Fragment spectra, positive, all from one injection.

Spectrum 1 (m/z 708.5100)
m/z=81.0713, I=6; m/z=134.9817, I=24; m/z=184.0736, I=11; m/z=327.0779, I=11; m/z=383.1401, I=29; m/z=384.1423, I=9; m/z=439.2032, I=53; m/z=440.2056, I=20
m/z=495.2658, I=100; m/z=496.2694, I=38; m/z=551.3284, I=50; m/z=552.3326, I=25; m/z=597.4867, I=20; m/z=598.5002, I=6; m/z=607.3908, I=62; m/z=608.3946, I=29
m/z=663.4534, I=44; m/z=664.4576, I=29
Mass differences fit C2H7N to 663.4534. No formula scored well. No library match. Retention 6.2 min.

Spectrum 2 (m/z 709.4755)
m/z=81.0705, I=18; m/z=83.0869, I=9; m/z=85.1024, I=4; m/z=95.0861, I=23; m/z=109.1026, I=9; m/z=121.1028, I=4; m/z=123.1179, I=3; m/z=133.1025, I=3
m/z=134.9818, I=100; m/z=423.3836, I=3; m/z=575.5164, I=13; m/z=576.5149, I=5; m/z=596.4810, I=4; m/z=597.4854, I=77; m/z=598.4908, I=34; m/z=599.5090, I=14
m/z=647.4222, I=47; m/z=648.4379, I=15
Ion C38H71NaO8P+, likely [M+Na]+ of C38H71O8P; structure open. Class: Glycerophospholipids. Confidence 0.96. Retention 6.6 min.
Possible structures for C38H71O8P [M+Na]+ (probability): CCCCCC=CCC=CCCCCCCCC(=O)OC(COC(=O)CCCCCCCCCCCCCCC)COP(=O)(O)OC: 18%; CCCCCCC=CCC=CCCCCCCCC(=O)OC(COC(=O)CCCCCCCCCCCCCC)COP(=O)(O)OC: 4%; CCCCC=CCC=CCCCCCCCC(=O)OC(COC(=O)CCCCCCCCCCCCCCCC)COP(=O)(O)OC: 3%; CCCCCC=CCC=CCCCCCCCCCC(=O)OC(COC(=O)CCCCCCCCCCCCC)COP(=O)(O)OC: 3%; CCCCCC=CCC=CCCCCCCCC(=O)OCC(COP(=O)(O)OC)OC(=O)CCCCCCCCCCCCCCC (in silico): 3%; other: 69%
Peak assignments: m/z 81.0705 C6H9+; m/z 95.0861 C7H11+; m/z 134.9818 CH5NaO4P+

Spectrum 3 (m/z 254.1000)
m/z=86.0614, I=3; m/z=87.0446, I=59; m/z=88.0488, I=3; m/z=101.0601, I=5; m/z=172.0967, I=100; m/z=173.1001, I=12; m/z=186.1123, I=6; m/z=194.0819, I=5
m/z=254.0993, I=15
[M+Na]+ of C10H17NO5; best candidate, uncertain: 2-[acetyl(2-acetyloxyethyl)amino]ethyl acetate, CC(=O)OCCN(CCOC(C)=O)C(C)=O. Confidence 0.65. Retention 6.4 min.
Possible structures for C10H17NO5 [M+Na]+ (probability): 2-[acetyl(2-acetyloxyethyl)amino]ethyl acetate, CC(=O)OCCN(CCOC(C)=O)C(C)=O: 65%; other: 35%
Peak assignments: m/z 87.0446 C4H7O2+; m/z 101.0601 C5H9O2+; m/z 172.0967 C8H14NO3+; m/z 186.1123 C9H16NO3+; m/z 194.0819 C10H12NO3+; m/z 254.0993 precursor

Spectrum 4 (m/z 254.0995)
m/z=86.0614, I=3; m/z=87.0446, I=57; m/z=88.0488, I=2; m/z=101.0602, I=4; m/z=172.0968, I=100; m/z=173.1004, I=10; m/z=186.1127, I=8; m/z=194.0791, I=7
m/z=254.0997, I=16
[M+Na]+ of C10H17NO5; best candidate, uncertain: 2-[acetyl(2-acetyloxyethyl)amino]ethyl acetate, CC(=O)OCCN(CCOC(C)=O)C(C)=O. Confidence 0.65. Retention 6.6 min.
Possible structures for C10H17NO5 [M+Na]+ (probability): 2-[acetyl(2-acetyloxyethyl)amino]ethyl acetate, CC(=O)OCCN(CCOC(C)=O)C(C)=O: 65%; other: 35%
Peak assignments: m/z 87.0446 C4H7O2+; m/z 172.0968 C8H14NO3+; m/z 186.1127 C9H16NO3+; m/z 194.0791 C8H13NNaO3+; m/z 254.0997 precursor

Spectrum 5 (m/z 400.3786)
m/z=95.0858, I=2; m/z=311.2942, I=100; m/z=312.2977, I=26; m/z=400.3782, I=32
Tentatively 2-hydroxyethyl-dimethyl-(2-octadecanoyloxyethyl)azanium, CCCCCCCCCCCCCCCCCC(=O)OCC[N+](C)(C)CCO or a related isomer (C24H50NO3, [M]+). Confidence 0.59. Retention 6.4 min.
Possible structures for C24H50NO3 [M]+ (probability): 2-hydroxyethyl-dimethyl-(2-octadecanoyloxyethyl)azanium, CCCCCCCCCCCCCCCCCC(=O)OCC[N+](C)(C)CCO: 59%; other: 41%
Peak assignments: m/z 311.2942 C20H39O2+; m/z 400.3782 precursor

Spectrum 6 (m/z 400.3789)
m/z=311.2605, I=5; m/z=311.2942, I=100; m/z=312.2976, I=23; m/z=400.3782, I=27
Tentatively 2-hydroxyethyl-dimethyl-(2-octadecanoyloxyethyl)azanium, CCCCCCCCCCCCCCCCCC(=O)OCC[N+](C)(C)CCO or a related isomer (C24H50NO3, [M]+). Confidence 0.59. Retention 6.6 min.
Possible structures for C24H50NO3 [M]+ (probability): 2-hydroxyethyl-dimethyl-(2-octadecanoyloxyethyl)azanium, CCCCCCCCCCCCCCCCCC(=O)OCC[N+](C)(C)CCO: 59%; other: 41%
Peak assignments: m/z 311.2942 C20H39O2+; m/z 400.3782 precursor

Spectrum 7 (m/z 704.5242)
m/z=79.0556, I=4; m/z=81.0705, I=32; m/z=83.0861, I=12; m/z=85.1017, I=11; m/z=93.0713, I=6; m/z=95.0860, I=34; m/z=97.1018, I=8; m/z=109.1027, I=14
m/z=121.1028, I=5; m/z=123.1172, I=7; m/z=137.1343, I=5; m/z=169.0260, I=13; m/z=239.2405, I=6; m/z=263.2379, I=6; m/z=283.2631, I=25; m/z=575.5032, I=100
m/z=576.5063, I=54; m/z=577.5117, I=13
Ion C38H75NO8P+, likely [M+NH4]+ of C38H71O8P; structure open. Confidence 0.96. Retention 6.6 min.
Possible structures for C38H71O8P [M+NH4]+ (probability): CCCCCC=CCC=CCCCCCCCC(=O)OC(COC(=O)CCCCCCCCCCCCCCC)COP(=O)(O)OC: 30%; CCCCCC=CCC=CCCCCCCCC(=O)OCC(COP(=O)(O)OC)OC(=O)CCCCCCCCCCCCCCC (in silico): 4%; other: 66%
Peak assignments: m/z 81.0705 C6H9+; m/z 83.0861 C6H11+; m/z 85.1017 C6H13+; m/z 95.0860 C7H11+; m/z 97.1018 C7H13+; m/z 123.1172 C9H15+; m/z 169.0260 C4H10O5P+; m/z 263.2379 C18H31O+; m/z 283.2631 C18H35O2+; m/z 575.5032 C37H67O4+

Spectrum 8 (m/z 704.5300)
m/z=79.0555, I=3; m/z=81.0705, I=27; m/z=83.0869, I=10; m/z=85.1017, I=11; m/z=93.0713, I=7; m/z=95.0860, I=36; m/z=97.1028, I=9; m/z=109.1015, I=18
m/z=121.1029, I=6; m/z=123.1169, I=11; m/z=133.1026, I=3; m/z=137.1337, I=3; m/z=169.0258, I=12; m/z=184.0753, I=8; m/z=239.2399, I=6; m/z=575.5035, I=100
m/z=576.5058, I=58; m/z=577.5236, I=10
Best ion formula, uncertain: C38H74NO10+. This spectrum alone may not be enough to confirm it. Confidence 0.54. Retention 6.3 min.
Peak assignments: m/z 81.0705 C6H9+; m/z 85.1017 C6H13+; m/z 95.0860 C7H11+; m/z 109.1015 C8H13+; m/z 123.1169 C9H15+; m/z 184.0753 C12H10NO+; m/z 575.5035 C37H67O4+; m/z 577.5236 C37H69O4+

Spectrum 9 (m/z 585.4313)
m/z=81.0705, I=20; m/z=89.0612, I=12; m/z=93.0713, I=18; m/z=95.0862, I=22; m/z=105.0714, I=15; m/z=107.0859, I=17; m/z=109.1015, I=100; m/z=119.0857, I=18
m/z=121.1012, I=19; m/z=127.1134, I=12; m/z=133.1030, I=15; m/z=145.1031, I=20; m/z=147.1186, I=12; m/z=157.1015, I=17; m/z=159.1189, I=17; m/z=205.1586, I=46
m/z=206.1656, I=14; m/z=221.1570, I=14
Likely Antheraxanthin, CC(C=CC=C(C)C=CC1=C(C)CC(O)CC1(C)C)=CC=CC=C(C)C=CC=C(C)C=CC12OC1(C)CC(O)CC2(C)C or a close isomer (C40H56O3, [M+H]+). This scan alone may not settle the call. Confidence 0.75. Retention 6.2 min.
Possible structures for C40H56O3 [M+H]+ (probability): Antheraxanthin, CC(C=CC=C(C)C=CC1=C(C)CC(O)CC1(C)C)=CC=CC=C(C)C=CC=C(C)C=CC12OC1(C)CC(O)CC2(C)C: 42%; Flavoxanthin, CC(C=CC=C(C)C=CC1C(C)=CC(O)CC1(C)C)=CC=CC=C(C)C=CC=C(C)C1C=C2C(C)(C)CC(O)CC2(C)O1: 11%; CC(C=CC=C(C)C=CC1C(C)=CC(O)CC1(C)C)=CC=CC=C(C)C=CC=C(C)C=CC1(O)C(C)=CC(O)CC1(C)C: 6%; other: 41%
Peak assignments: m/z 81.0705 C6H9+; m/z 95.0862 C7H11+; m/z 107.0859 C8H11+; m/z 109.1015 C8H13+; m/z 119.0857 C9H11+; m/z 121.1012 C9H13+; m/z 157.1015 C12H13+; m/z 205.1586 C14H21O+

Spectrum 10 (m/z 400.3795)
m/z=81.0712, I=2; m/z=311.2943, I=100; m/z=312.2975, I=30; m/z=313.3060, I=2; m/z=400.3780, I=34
Tentatively 2-hydroxyethyl-dimethyl-(2-octadecanoyloxyethyl)azanium, CCCCCCCCCCCCCCCCCC(=O)OCC[N+](C)(C)CCO or a related isomer (C24H50NO3, [M]+). Confidence 0.59. Retention 6.5 min.
Possible structures for C24H50NO3 [M]+ (probability): 2-hydroxyethyl-dimethyl-(2-octadecanoyloxyethyl)azanium, CCCCCCCCCCCCCCCCCC(=O)OCC[N+](C)(C)CCO: 59%; other: 41%
Peak assignments: m/z 311.2943 C20H39O2+; m/z 400.3780 precursor

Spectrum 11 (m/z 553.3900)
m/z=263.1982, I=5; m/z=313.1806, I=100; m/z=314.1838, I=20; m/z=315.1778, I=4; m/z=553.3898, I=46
Ion C30H58NaO5S+, likely [M+Na]+ of C30H58O5S; structure open. Confidence 0.71. Retention 6.6 min.
Possible structures for C30H58O5S [M+Na]+ (probability): Didodecyl 3,3'-sulphinylbispropionate, CCCCCCCCCCCCOC(=O)CC[S+]([O-])CCC(=O)OCCCCCCCCCCCC: 37%; other: 63%
Peak assignments: m/z 263.1982 C15H28NaO2+; m/z 313.1806 C15H30NaO3S+; m/z 553.3898 precursor

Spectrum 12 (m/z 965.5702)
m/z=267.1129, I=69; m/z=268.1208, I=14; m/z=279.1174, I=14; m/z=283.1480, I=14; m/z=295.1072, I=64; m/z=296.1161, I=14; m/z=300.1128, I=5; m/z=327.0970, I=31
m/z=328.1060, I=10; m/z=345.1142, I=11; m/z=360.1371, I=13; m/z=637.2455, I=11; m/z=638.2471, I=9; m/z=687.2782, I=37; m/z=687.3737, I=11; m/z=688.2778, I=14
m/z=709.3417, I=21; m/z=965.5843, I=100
No formula scored well. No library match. Retention 6.5 min.

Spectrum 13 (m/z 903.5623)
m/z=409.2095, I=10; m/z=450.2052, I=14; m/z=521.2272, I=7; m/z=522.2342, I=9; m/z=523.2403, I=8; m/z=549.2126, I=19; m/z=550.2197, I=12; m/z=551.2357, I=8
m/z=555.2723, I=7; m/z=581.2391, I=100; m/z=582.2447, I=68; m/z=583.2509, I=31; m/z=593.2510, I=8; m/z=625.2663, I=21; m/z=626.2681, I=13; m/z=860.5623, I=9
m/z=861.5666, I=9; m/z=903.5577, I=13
Best ion formula, uncertain: C55H75N4O7+. This spectrum alone may not be enough to confirm it. Confidence 0.65. Retention 6.6 min.
Possible structures for C55H74N4O7 [M+H]+ (probability): C=Cc1c(C)c2cc3nc(c4c5nc(cc6[nH]c(cc1[nH]2)c(C)c6CC)C(C)=C5C(=O)OC4(O)C(=O)OC)C(CCC(=O)OCC=C(C)CCCC(C)CCCC(C)CCCC(C)C)C3C: 10%; other: 90%
Peak assignments: m/z 409.2095 C19H29N4O6+; m/z 521.2272 C29H33N2O7+; m/z 549.2126 C32H29N4O5+; m/z 550.2197 C32H30N4O5+•; m/z 581.2391 C33H33N4O6+; m/z 625.2663 C35H37N4O7+; m/z 860.5623 C54H74N3O6+; m/z 903.5577 precursor

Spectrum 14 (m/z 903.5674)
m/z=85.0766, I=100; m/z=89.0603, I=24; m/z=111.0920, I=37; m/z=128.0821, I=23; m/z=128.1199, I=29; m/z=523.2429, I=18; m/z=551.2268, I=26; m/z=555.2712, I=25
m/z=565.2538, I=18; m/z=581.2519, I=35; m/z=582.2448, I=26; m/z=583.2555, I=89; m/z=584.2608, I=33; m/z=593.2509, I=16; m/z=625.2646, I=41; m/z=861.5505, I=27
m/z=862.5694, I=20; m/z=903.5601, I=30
Low-mass fragments fit 111.0920 C6H11N2+, 89.0603 C4H9O2+, 85.0766 C4H9N2+. No formula scored well. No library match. Retention 6.3 min.

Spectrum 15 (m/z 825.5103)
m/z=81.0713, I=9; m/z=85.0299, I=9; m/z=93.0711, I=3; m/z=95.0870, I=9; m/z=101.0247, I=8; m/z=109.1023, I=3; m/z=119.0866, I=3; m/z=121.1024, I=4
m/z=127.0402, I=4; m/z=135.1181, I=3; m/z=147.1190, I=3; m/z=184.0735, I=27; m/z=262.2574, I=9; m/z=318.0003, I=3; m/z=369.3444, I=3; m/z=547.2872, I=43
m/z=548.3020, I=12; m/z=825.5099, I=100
Low-mass fragments fit 135.1181 C10H15+, 127.0402 C6H7O3+, 121.1024 C9H13+, 119.0866 C9H11+, 109.1023 C8H13+, 93.0711 C7H9+. No formula scored well. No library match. Retention 6.4 min.

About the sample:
Source: Zea mays
MS platform: Q-Exactive
This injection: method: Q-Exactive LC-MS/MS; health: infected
Title: 3D-Maize I
